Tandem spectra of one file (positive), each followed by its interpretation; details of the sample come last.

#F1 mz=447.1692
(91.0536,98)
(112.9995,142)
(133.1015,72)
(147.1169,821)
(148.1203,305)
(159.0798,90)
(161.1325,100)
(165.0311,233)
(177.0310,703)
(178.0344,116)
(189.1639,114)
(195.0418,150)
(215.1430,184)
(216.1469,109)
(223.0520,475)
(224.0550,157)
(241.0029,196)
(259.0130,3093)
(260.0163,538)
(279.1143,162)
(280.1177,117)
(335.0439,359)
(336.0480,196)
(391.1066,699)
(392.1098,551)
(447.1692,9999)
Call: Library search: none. No formula scored well. Neutral losses: C4H8 to 391.1066. Low-mass fragments fit 147.1169 C11H15+. Observed at 408 s.

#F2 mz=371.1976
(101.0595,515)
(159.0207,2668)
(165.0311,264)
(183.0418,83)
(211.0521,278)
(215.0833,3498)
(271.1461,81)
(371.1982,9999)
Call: Likely metal adduct ion. Observed at 392 s.

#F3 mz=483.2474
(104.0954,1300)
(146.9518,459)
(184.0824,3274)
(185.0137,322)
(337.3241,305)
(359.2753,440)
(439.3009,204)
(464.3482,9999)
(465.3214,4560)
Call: Tentative composition C23H41NaO7P+. This ion alone may not settle the call. Much of the strong signal is not assigned to this ion. Observed at 414 s.

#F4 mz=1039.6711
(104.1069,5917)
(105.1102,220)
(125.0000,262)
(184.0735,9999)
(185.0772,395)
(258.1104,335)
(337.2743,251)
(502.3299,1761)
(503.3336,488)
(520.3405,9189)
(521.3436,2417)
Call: Tentative composition C52H101N2O14P2+. Observed at 412 s.
Fragment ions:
- 104.1069 C5H14NO+
- 184.0735 C5H15NO4P+

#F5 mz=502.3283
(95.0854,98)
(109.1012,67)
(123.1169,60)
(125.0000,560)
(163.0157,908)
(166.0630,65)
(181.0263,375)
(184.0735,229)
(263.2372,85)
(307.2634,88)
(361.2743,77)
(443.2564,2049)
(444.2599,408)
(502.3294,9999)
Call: Probably LPC O-18:4, C26H48NO6P, as [M+H]+. Observed at 413 s.
Fragment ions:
- 95.0854 C7H11+
- 125.0000 C2H6O4P+
- 163.0157 C5H8O4P+
- 181.0263 C5H10O5P+
- 184.0735 C5H15NO4P+
- 263.2372 C18H31O+
- 307.2634 C20H35O2+ loss of C6H14NO4P
- 443.2564 C23H40O6P+ loss of C3H9N
- 502.3294 C26H49NO6P+ precursor

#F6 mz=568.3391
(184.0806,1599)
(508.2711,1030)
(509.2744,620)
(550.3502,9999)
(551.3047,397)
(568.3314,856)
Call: Ion formula C30H51NO7P+; adduct and structure open. This scan alone may not settle the call. Much of the strong signal is not assigned to this ion. Observed at 403 s.

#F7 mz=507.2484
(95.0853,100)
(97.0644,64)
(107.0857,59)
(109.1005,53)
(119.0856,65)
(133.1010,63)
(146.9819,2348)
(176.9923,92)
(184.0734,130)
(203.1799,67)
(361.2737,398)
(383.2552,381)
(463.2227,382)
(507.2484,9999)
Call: Tentative composition C25H41NaO7P+. Observed at 409 s.
Fragment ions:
- 95.0853 C7H11+
- 146.9819 C2H5NaO4P+
- 361.2737 C23H37O3+ loss of C2H4NaO4P
- 383.2552 C23H36NaO3+ loss of C2H5O4P
- 507.2484 C25H41NaO7P+ precursor
Possible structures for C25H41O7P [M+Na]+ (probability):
- CCCCCC=CCC=CCC=CCC=CCCCC(=O)OCC(O)COP1(=O)OCCO1 (in silico), p=0.07
- CCCCCC=CCC=CCC=CCC=CCCCC(=O)OC(CO)COP1(=O)OCCO1 (in silico), p=0.03
- something else, p=0.90

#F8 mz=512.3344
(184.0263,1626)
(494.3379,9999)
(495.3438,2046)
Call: Tentative composition C24H51NO8P+. This scan alone may not settle the call. Much of the strong signal is not assigned to this ion. Observed at 404 s.

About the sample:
Sample origin: Homo sapiens
Instrument: LTQ Velos ETD
Study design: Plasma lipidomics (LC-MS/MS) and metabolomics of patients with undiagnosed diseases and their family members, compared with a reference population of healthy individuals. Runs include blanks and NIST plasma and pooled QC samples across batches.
Method: LC-MS/MS lipidomics, positive mode
Material: blood plasma
Dataset: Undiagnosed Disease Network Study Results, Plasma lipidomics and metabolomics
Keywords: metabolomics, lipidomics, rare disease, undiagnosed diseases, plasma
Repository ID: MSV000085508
